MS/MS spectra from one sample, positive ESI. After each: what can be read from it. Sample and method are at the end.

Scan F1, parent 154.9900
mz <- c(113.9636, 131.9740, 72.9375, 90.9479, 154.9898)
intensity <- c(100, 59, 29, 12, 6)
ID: Likely inorganic or metal-containing ion. Confidence 0.80. It comes off at 407 s.

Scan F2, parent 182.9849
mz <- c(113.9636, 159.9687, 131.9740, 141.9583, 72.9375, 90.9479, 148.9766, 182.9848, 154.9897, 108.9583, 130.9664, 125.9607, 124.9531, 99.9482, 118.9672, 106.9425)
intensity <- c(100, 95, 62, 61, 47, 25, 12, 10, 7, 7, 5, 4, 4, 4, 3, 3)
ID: Likely inorganic or metal-containing ion. Confidence 0.80. It comes off at 410 s.

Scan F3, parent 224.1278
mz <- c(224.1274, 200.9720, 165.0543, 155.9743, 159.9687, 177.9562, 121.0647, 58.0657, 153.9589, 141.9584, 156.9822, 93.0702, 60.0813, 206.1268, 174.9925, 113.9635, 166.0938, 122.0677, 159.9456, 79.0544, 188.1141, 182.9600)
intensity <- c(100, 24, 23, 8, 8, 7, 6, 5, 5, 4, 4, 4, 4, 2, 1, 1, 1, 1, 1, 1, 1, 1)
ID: Best ion formula, uncertain: C12H18NO3+. It comes off at 426 s.

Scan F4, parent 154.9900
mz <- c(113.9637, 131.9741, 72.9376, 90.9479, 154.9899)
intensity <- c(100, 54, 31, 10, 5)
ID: Likely inorganic or metal-containing ion. Confidence 0.80. It comes off at 430 s.

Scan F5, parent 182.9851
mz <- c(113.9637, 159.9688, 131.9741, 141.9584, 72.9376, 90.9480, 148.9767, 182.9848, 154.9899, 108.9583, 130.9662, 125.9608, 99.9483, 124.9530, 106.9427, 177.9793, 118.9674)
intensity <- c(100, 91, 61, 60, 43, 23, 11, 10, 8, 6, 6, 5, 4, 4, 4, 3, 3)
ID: Likely inorganic or metal-containing ion. Confidence 0.80. It comes off at 431 s.

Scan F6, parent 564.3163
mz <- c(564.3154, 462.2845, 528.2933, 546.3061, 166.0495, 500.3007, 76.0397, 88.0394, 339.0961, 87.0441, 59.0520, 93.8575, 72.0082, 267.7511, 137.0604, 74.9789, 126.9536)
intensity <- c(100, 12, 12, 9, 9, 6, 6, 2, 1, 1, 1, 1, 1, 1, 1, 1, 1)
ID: Precursor loses H2O to 546.3061, CH2O2 + H2O to 500.3007. By mass alone: 88.0394 C3H6NO2+, 87.0441 C4H7O2+, 76.0397 C2H6NO2+, 72.0082 C2H2NO2+. It comes off at 445 s.

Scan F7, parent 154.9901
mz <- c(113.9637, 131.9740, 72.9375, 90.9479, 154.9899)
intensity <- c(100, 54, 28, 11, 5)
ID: Likely inorganic or metal-containing ion. Confidence 0.80. It comes off at 452 s.

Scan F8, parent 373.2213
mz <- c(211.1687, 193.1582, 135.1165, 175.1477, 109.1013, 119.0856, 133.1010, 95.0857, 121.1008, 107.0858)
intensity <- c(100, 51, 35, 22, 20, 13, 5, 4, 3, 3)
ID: [M+H]+ of C19H32O7; a weak lead is CC1=C(CCC(C)OC2OC(CO)C(O)C(O)C2O)C(C)(C)CC(=O)C1 or something close to it. Class: Fatty Acyls. Confidence 0.55. It comes off at 461 s.
Candidates for C19H32O7 [M+H]+, with the chance of each: CC1=C(CCC(C)OC2OC(CO)C(O)C(O)C2O)C(C)(C)CC(=O)C1: 0.55 | other: 0.45
Annotated peaks: 211.1687 C13H23O2+ | 193.1582 C13H21O+ | 175.1477 C13H19+ | 135.1165 C10H15+ | 133.1010 C10H13+ | 119.0856 C9H11+ | 109.1013 C8H13+

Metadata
Organism: Solanum caavurana
Mass spectrometer: Q Exactive Plus
Preparation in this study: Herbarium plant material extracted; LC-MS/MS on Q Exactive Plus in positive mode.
Method: positive mode, Q Exactive Plus
Material: herbarium plant specimen
Title: RFA Herbarium Solanum samples 2018
